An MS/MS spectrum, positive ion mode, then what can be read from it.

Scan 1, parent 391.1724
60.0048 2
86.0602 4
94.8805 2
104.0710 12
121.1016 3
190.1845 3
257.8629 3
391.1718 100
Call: Ion formula probably C19H28NaO7+. Another ion of the same compound would help confirm this. RT = 240 s

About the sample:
Organism or sample type: Mus musculus
Acquired on: Q Exactive
Sleep: ad libitum
Latitude and longitude as deposited: 42.06 N, 87.67 W
Treatment: BBS (control)
Method: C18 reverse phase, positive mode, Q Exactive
Material: stool
Strain: C57BL/6N
Time: pre sleep deprivation
Extract: methanol-water (1:1)
Project: ONR Primary - Stool
MassIVE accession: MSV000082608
